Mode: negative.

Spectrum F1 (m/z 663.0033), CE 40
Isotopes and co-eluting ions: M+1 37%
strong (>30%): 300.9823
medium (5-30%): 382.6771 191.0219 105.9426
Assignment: Reads as inorganic or metal-containing ion. RT 135 s.

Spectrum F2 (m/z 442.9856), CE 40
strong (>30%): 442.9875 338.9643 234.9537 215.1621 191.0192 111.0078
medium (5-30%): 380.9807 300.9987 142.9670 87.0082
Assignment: Formula: undetermined. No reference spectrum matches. The spectrum may be mixed. RT 132 s.

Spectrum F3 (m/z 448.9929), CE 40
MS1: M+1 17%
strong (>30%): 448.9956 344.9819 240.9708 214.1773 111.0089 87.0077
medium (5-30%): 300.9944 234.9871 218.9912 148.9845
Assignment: Reads as inorganic or metal-containing ion. A better scan would help confirm this. RT 135 s.

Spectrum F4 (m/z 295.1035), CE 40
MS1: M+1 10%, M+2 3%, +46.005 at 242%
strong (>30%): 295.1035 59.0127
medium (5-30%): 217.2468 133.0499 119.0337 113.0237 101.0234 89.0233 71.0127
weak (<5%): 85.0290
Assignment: Mass differences fit C6H10O5 to 133.0499. Formula: undetermined. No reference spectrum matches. RT 137 s.

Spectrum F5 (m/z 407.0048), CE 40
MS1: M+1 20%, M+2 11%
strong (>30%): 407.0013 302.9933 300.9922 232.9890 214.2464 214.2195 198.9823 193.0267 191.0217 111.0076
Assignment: Formula: undetermined. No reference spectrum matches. RT 136 s.

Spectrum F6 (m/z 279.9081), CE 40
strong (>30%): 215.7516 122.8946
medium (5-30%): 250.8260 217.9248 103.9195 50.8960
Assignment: Reads as inorganic or metal-containing ion. RT 139 s.

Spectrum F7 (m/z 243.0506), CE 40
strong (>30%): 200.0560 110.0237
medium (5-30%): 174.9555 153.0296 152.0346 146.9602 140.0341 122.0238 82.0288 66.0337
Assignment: Formula: undetermined. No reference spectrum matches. The spectrum may be mixed. RT 137 s.

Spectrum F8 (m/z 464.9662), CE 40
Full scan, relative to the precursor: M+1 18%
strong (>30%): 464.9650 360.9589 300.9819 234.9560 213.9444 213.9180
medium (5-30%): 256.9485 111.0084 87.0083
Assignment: Reads as inorganic or metal-containing ion. RT 133 s.

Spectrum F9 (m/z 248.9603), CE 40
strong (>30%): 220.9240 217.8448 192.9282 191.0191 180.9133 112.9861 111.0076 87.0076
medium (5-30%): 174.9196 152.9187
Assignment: Reads as inorganic or metal-containing ion. The spectrum may be mixed. RT 140 s.

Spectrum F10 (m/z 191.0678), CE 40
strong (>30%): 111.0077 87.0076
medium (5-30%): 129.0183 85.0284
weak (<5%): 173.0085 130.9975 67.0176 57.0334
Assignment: Ion formula probably C6H11N2O5-. The spectrum may be mixed. RT 133 s.
Peaks:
  129.0183 = C5H5O4- loss of CH6N2O
  111.0077 = C5H3O3- loss of CH8N2O2
  87.0076 = C3H3O3-
  85.0284 = C4H5O2-
  57.0334 = C3H5O-

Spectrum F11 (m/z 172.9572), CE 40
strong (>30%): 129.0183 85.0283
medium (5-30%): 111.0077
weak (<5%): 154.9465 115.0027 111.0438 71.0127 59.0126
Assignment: Formula: undetermined. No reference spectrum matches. The spectrum may be mixed. RT 143 s.

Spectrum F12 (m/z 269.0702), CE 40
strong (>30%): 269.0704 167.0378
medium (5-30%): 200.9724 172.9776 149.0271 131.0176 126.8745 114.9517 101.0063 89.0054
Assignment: Mass differences fit C6H12O6 to 89.0054. Tentative formulas, best first: C9H17O7S- (49% of fragment height). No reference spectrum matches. RT 133 s.

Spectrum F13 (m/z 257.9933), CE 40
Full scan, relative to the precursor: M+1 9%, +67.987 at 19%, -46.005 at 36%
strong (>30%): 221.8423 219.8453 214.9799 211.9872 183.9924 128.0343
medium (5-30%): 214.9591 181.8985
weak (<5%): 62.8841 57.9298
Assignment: Mass differences fit CH2O2 to 211.9872, C2H2O3 to 183.9924. Formula: undetermined. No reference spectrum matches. RT 143 s.

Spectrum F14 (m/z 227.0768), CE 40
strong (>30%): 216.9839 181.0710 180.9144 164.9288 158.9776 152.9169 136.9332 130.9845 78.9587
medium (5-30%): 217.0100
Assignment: Ion formula C7H15O8-; adduct and structure open. Some main peaks are unassigned, so the spectrum may be mixed. The spectrum may be mixed. RT 141 s.

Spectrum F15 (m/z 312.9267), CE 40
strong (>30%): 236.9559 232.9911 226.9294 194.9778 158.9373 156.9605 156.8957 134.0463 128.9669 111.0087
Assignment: Reads as inorganic or metal-containing ion. The spectrum may be mixed. RT 137 s.

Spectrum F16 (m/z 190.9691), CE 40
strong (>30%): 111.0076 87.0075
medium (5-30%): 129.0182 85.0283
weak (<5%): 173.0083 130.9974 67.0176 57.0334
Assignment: Formula: undetermined. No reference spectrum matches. The spectrum may be mixed. RT 134 s.

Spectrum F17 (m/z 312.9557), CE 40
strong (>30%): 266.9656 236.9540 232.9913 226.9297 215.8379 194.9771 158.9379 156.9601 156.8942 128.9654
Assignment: Reads as inorganic or metal-containing ion. The spectrum may be mixed. RT 134 s.

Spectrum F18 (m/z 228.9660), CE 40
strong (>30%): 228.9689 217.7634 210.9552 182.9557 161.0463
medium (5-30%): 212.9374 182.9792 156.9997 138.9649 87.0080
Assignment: Reads as inorganic or metal-containing ion. The spectrum may be mixed. RT 140 s.

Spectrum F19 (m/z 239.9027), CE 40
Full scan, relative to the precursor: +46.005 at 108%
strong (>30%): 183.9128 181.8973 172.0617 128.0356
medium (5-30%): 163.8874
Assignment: Reads as inorganic or metal-containing ion. A better scan would help confirm this. RT 143 s.

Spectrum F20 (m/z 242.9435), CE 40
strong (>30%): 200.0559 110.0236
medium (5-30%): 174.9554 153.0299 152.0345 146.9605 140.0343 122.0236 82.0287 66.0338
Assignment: Formula: undetermined. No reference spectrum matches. The spectrum may be mixed. RT 141 s.

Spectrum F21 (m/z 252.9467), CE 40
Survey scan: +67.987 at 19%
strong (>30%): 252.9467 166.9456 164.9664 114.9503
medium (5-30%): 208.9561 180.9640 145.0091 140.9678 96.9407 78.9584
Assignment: Reads as inorganic or metal-containing ion. RT 135 s.

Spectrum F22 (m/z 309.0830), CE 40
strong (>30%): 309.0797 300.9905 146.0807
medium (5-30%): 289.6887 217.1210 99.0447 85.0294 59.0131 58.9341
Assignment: Formula: undetermined. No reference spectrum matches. The spectrum may be mixed. RT 133 s.

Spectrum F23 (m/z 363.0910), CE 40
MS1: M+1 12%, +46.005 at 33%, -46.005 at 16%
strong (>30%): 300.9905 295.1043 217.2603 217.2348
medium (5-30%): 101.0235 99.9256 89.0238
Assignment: Ion formula C12H20NaO11-; adduct and structure open. Another ion of the same compound would help confirm this. Some main peaks are unassigned, so the spectrum may be mixed. RT 141 s.

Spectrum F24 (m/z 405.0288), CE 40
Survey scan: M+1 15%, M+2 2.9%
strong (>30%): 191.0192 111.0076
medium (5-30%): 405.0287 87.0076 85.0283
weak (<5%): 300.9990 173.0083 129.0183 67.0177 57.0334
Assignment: Tentative formulas, best first: C18H13O9S- (89% of fragment height). If right, neutral C18H14O9S, [M-H]-. Under C18H13O9S-: main product ions: 191.0192 C6H7O7-, 173.0083 C6H5O6-, 129.0183 C5H5O4-, 111.0076 C5H3O3-, 87.0076 C3H3O3-, 85.0283 C4H5O2-. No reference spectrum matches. RT 136 s.

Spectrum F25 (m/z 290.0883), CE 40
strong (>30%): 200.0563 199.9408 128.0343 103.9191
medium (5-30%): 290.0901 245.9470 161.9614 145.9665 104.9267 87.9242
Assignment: Ion formula probably C11H16NO8-. The spectrum may be mixed. RT 133 s.

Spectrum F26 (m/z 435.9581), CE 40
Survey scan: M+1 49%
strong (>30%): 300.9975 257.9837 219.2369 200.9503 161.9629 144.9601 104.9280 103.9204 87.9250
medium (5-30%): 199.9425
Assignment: Reads as inorganic or metal-containing ion. RT 132 s.

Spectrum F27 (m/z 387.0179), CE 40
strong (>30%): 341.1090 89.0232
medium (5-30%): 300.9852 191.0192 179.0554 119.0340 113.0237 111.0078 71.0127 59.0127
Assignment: Formula: undetermined. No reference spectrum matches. The spectrum may be mixed. RT 134 s.

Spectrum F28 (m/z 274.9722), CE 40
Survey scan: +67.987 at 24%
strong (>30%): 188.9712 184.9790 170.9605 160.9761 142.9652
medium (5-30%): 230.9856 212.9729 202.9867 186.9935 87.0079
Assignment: Reads as inorganic or metal-containing ion. RT 133 s.

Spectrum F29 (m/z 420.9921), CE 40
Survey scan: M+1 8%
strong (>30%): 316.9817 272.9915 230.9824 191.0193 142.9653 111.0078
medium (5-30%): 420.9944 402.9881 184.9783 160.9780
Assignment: Formula: undetermined. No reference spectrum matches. RT 133 s.

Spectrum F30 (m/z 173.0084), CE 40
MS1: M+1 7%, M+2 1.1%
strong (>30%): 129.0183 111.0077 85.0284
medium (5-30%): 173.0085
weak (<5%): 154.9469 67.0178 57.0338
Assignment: Likely Aconitic acid, O=C(O)C=C(CC(=O)O)C(=O)O (C6H6O6, [M-H]-). RT 136 s.
Peaks:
  173.0085 = C6H5O6- (precursor)
  129.0183 = C5H5O4- loss of CO2
  111.0077 = C5H3O3- loss of CH2O3
  85.0284 = C4H5O2- loss of C2O4
Structure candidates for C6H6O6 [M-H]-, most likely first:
  Aconitic acid, O=C(O)C=C(CC(=O)O)C(=O)O 88%
  other 12%

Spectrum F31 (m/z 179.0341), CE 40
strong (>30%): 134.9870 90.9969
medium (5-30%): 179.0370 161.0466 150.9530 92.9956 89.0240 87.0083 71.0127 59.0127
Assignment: Formula: undetermined. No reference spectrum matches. The spectrum may be mixed. RT 142 s.

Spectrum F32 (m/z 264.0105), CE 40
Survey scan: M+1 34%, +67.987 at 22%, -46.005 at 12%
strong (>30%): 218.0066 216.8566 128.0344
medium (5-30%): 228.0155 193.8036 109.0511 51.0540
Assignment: Formula: undetermined. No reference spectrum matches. RT 142 s.

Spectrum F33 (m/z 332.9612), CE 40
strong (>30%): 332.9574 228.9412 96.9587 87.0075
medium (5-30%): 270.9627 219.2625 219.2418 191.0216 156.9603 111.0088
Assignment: Formula: undetermined. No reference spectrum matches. The spectrum may be mixed. RT 134 s.

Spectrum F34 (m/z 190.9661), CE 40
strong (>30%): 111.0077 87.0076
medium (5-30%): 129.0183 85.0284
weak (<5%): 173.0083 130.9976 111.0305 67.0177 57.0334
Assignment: Mass differences fit SO3 to 111.0077. Formula: undetermined. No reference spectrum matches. The spectrum may be mixed. RT 135 s.

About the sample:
Organism or sample type: Triticum aestivum
MS platform: Thermo Q Exactive HF-X Orbitrap
Preparation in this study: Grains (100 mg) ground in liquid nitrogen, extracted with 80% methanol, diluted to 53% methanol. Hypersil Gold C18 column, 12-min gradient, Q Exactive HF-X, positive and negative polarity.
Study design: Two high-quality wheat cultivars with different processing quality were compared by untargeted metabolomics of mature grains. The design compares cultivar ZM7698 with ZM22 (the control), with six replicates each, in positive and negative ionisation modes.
Method: negative polarity, C18
Material: grain
Strain: Zhoumai 22
Extract: 80% methanol
Dataset: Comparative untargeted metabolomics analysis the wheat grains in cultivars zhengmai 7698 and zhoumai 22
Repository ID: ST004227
